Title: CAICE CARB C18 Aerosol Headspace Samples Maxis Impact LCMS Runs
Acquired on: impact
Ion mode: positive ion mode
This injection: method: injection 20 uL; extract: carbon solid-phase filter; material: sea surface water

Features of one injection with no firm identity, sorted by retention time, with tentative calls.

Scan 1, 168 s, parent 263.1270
98.9760=4 119.0616=16 [C7H7N2+] 132.0686=4
145.0763=100 [C9H9N2+] 146.0804=13 169.0883=5
172.9474=5 227.1609=4 245.1679=6
263.1286=41 [C16H15N4+ precursor]
Call: Best ion formula, uncertain: C16H15N4+. A better scan would help confirm this.
Chance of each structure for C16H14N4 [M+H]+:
  2-[2-(1H-benzimidazol-2-yl)ethyl]-1H-benzimidazole, c1ccc2[nH]c(CCc3nc4ccccc4[nH]3)nc2c1 0.27
  none of these 0.73

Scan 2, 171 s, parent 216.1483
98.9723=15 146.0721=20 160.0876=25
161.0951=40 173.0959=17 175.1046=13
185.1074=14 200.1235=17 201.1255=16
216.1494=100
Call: Best ion formula, uncertain: C13H18N3+.

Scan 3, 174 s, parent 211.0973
140.0491=2 [C10H6N+] 157.0761=2 [C10H9N2+] 167.0607=7 [C11H7N2+]
168.0665=2 183.0804=3 184.0883=17 [C11H10N3+]
185.0872=2 194.0720=13 [C12H8N3+] 195.0789=6
211.0996=100 [C12H11N4+ precursor]
Call: Tentatively 2,3-Phenazinediamine, Nc1cc2nc3ccccc3nc2cc1N or a related isomer (C12H10N4, [M+H]+). Class: Diazanaphthalenes.
Chance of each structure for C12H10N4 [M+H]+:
  2,3-Phenazinediamine, Nc1cc2nc3ccccc3nc2cc1N 0.48
  phenazine-2,8-diamine, Nc1ccc2nc3ccc(N)cc3nc2c1 0.05
  phenazine-2,7-diamine, Nc1ccc2nc3cc(N)ccc3nc2c1 0.05
  phenazine-1,3-diamine, Nc1cc(N)c2nc3ccccc3nc2c1 0.03
  none of these 0.39

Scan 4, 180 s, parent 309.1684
114.1320=24 132.0645=21 173.1088=68 [C11H13N2+]
174.1167=26 201.1018=100 [C12H13N2O+] 202.1102=26
290.1375=15 291.1616=81 [C18H19N4+] 292.1666=21
307.1075=16
Call: Likely formula C18H20N4O ([M+H]+, ion C18H21N4O+). A better scan would help confirm this.

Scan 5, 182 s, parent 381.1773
145.0755=17 [C9H9N2+] 171.0914=68 [C11H11N2+] 211.0974=40 [C11H15O4+]
212.1004=27 236.1074=100 [C16H14NO+] 237.1111=45
246.1070=22 248.1065=24 [C17H14NO+] 249.1192=20
263.1301=38
Call: Best ion formula, uncertain: C22H25N2O4+. A better scan would help confirm this.

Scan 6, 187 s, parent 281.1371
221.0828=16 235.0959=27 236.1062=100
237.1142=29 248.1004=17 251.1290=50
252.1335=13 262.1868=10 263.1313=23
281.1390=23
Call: Neutral losses: CH2O to 251.1290, C2H6O to 235.0959. Tentative formulas, best first: C15H21O5+ 0.53. The first would be C15H20O5 as [M+H]+. If C15H21O5+: fragments: 251.1290 C14H19O4+, 237.1142 C13H17O4+, 235.0959 C13H15O4+, 221.0828 C12H13O4+.

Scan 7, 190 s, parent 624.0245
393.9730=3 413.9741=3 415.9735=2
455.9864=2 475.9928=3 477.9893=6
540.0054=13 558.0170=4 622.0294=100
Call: Reads as inorganic or metal-containing ion. A better scan would help confirm this.

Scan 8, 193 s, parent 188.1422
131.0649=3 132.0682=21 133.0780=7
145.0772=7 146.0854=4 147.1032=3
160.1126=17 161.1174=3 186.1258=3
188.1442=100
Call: Likely formula C13H17N ([M+H]+, ion C13H18N+).

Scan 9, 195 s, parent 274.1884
131.0596=6 [C8H7N2+] 132.0692=24 133.0763=6 [C8H9N2+]
145.0763=14 [C9H9N2+] 146.0840=5 158.0824=5
159.0886=6 229.1697=42 [C15H21N2+] 257.1660=100 [C16H21N2O+]
258.1706=27
Call: Best ion formula, uncertain: C16H24N3O+.
Chance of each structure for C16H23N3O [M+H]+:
  NC(=O)CCCCCCCCc1nc2ccccc2[nH]1 (in silico) 0.16
  none of these 0.84

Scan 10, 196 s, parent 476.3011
133.0861=100 [C6H13O3+] 134.0919=14 177.1133=48 [C8H17O4+]
178.1133=9 213.1528=11 221.1400=29 [C10H21O5+]
415.2628=15 416.2620=14 459.2783=21 [C20H43O11+]
460.2946=15
Call: Likely decaethylene glycol, OCCOCCOCCOCCOCCOCCOCCOCCOCCOCCO (C20H42O11, [M+NH4]+).
Chance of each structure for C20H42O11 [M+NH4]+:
  decaethylene glycol, OCCOCCOCCOCCOCCOCCOCCOCCOCCOCCO 0.85
  none of these 0.15

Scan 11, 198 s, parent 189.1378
119.0596=4 [C7H7N2+] 131.0608=17 [C8H7N2+] 132.0687=100
133.0728=10 145.0764=10 [C9H9N2+] 146.0826=4
189.1406=97 [C12H17N2+ precursor]
Call: Tentatively 2-pentyl-1H-benzimidazole, CCCCCc1nc2ccccc2[nH]1 or a related isomer (C12H16N2, [M+H]+).
Chance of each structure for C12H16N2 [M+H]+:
  2-pentyl-1H-benzimidazole, CCCCCc1nc2ccccc2[nH]1 0.30
  2-(3-methylbutyl)-1H-benzimidazole, CC(C)CCc1nc2ccccc2[nH]1 0.06
  none of these 0.64

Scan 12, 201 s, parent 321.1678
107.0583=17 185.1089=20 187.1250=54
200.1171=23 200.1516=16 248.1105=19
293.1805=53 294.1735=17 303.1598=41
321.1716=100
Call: Neutral losses: H2O to 303.1598.

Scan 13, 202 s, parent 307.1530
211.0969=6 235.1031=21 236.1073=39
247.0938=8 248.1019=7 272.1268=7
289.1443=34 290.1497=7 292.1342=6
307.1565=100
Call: Neutral losses: H2O to 289.1443.

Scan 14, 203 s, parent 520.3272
89.0607=12 [C4H9O2+] 133.0858=100 [C6H13O3+] 134.0912=10
161.1372=10 177.1148=78 221.1404=22
309.1969=16 327.1963=11 503.3033=31 [C22H47O12+]
504.3076=14
Call: Best ion formula, uncertain: C22H50NO12+. Class: Organooxygen compounds.

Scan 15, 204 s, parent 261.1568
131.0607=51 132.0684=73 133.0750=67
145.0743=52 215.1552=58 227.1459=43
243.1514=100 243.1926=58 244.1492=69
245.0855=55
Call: Best ion formula, uncertain: C15H21N2O2+. A better scan would help confirm this. Much of the strong signal is not assigned to this ion.

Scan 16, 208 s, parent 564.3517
90.0204=8 133.0867=100 [C6H13O3+] 134.0883=12
175.0988=12 177.1119=36 [C8H17O4+] 177.1356=13
221.1368=18 [C10H21O5+] 459.2701=9 547.3318=24 [C24H51O13+]
548.3331=14 [C23H50NO13+]
Call: Likely dodecaethylene glycol, OCCOCCOCCOCCOCCOCCOCCOCCOCCOCCOCCOCCO (C24H50O13, [M+NH4]+). Class: Organooxygen compounds.
Chance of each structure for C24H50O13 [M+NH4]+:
  dodecaethylene glycol, OCCOCCOCCOCCOCCOCCOCCOCCOCCOCCOCCOCCO 0.85
  none of these 0.15

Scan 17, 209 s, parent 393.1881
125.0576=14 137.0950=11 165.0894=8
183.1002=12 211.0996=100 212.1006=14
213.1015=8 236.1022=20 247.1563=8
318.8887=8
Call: Best ion formula, uncertain: C21H29O7+. A better scan would help confirm this. Much of the strong signal is not assigned to this ion.

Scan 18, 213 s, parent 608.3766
117.0959=10 133.0863=100 [C6H13O3+] 134.0964=18
175.0927=10 177.1140=39 [C8H17O4+] 221.1401=9 [C10H21O5+]
265.1699=15 441.0034=10 562.5560=10
591.3594=23 [C26H55O14+]
Call: Likely HO-PEG13-OH, OCCOCCOCCOCCOCCOCCOCCOCCOCCOCCOCCOCCOCCO (C26H54O14, [M+NH4]+).
Chance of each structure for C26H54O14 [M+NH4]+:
  HO-PEG13-OH, OCCOCCOCCOCCOCCOCCOCCOCCOCCOCCOCCOCCOCCO 0.86
  none of these 0.14

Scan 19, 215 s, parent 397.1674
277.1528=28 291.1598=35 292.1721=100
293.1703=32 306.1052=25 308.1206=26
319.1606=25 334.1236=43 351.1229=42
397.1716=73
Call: Neutral losses: C3H9NO2 to 306.1052.

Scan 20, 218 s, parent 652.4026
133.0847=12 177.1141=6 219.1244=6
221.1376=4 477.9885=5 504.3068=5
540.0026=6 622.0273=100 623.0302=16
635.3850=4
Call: Best ion formula, uncertain: C28H62NO15+. A better scan would help confirm this. Much of the strong signal is not assigned to this ion.

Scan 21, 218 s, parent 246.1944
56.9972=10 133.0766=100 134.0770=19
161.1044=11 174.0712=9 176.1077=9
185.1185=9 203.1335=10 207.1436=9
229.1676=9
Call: Tentative formulas, best first: C15H24N3+ 0.77. The first would be C15H23N3 as [M+H]+. If C15H24N3+: fragments: 229.1676 C15H21N2+, 133.0766 C8H9N2+.

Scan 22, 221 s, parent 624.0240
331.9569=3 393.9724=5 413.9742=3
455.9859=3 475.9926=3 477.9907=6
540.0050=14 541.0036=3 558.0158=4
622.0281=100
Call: Reads as inorganic or metal-containing ion. A better scan would help confirm this.

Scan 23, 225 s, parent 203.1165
147.0568=35 [C8H7N2O+] 148.0631=100 149.0672=20
158.0848=10 161.0697=37 [C9H9N2O+] 162.0790=11
174.0728=11 187.0910=9 188.0958=10
203.1190=93 [C12H15N2O+ precursor]
Call: Likely formula C12H14N2O ([M+H]+, ion C12H15N2O+). Class: Benzimidazoles.

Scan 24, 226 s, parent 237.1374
91.0535=5 [C7H7+] 107.0704=7 119.0611=9 [C7H7N2+]
132.0701=12 145.0757=34 [C9H9N2+] 146.0822=13
159.0916=6 [C10H11N2+] 172.0959=5 210.0989=6
237.1392=100 [C16H17N2+ precursor]
Call: Best ion formula, uncertain: C16H17N2+.
Chance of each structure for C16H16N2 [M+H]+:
  3-(3-phenylpropyl)-2H-indazole, c1ccc(CCCc2[nH]nc3ccccc23)cc1 0.17
  1-(3-phenylpropyl)pyrrolo[1,2-a]pyrazine, c1ccc(CCCc2nccn3cccc23)cc1 0.04
  none of these 0.79

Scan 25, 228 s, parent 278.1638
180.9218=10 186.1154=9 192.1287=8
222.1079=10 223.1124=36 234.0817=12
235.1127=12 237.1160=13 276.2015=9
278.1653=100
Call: Best ion formula, uncertain: C18H20N3+. This ion alone may not settle the call.

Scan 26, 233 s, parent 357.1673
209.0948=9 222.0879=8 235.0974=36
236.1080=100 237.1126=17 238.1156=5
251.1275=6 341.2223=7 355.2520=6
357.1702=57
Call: No confident match or formula.

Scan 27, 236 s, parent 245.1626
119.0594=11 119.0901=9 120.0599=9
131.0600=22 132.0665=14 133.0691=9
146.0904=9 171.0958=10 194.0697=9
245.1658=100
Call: Tentative formulas, best first: C15H21N2O+ 0.67. The first would be C15H20N2O as [M+H]+. If C15H21N2O+: assigned ions: 131.0600 C8H7N2+, 119.0594 C7H7N2+.

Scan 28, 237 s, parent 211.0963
140.0502=7 [C10H6N+] 157.0757=9 [C10H9N2+] 167.0612=13 [C11H7N2+]
168.0674=10 171.0802=6 183.0857=6
184.0871=27 [C11H10N3+] 194.0720=25 [C12H8N3+] 195.0772=13
211.0990=100 [C12H11N4+ precursor]
Call: Tentatively 2,3-Phenazinediamine, Nc1cc2nc3ccccc3nc2cc1N or a related isomer (C12H10N4, [M+H]+). Class: Diazanaphthalenes.
Chance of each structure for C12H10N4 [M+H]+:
  2,3-Phenazinediamine, Nc1cc2nc3ccccc3nc2cc1N 0.46
  phenazine-2,8-diamine, Nc1ccc2nc3ccc(N)cc3nc2c1 0.05
  phenazine-2,7-diamine, Nc1ccc2nc3cc(N)ccc3nc2c1 0.05
  phenazine-1,3-diamine, Nc1cc(N)c2nc3ccccc3nc2c1 0.03
  none of these 0.41

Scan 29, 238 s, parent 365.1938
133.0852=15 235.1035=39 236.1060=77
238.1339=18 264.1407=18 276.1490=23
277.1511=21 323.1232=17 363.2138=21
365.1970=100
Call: Best ion formula, uncertain: C21H25N4O2+. A better scan would help confirm this.

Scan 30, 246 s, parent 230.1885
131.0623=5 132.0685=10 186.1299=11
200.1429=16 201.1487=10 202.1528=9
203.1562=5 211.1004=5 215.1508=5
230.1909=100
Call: Best ion formula, uncertain: C16H24N+. A better scan would help confirm this.

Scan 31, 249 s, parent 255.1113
97.0702=10 135.1136=10 173.9767=10
175.0564=10 197.0711=100 [C12H9N2O+] 198.0771=15
212.0960=18 240.0911=31 253.1386=11
255.1133=76 [C15H15N2O2+ precursor]
Call: Best ion formula, uncertain: C15H15N2O2+.
Chance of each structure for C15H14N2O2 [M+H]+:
  Dehydrocrenatidine, C=Cc1ncc(OC)c2c1[nH]c1c(OC)cccc12 0.12
  none of these 0.88

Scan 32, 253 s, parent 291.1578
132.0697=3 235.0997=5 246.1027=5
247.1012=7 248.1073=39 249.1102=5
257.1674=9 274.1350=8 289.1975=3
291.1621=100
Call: Reads as metal adduct ion.

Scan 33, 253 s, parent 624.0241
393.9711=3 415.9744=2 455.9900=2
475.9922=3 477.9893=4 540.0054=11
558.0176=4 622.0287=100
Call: Reads as inorganic or metal-containing ion. A better scan would help confirm this.

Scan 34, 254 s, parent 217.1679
98.9752=3 119.0584=5 131.0595=9 [C8H7N2+]
132.0686=47 133.0754=7 [C8H9N2+] 145.0774=26 [C9H9N2+]
146.0821=7 158.0761=3 215.1542=3
217.1712=100 [C14H21N2+ precursor]
Call: [M+H]+ of C14H20N2; best candidate, uncertain: 2-heptyl-1H-benzimidazole, CCCCCCCc1nc2ccccc2[nH]1. Class: Benzimidazoles.
Chance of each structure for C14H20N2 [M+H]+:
  2-heptyl-1H-benzimidazole, CCCCCCCc1nc2ccccc2[nH]1 0.69
  none of these 0.31
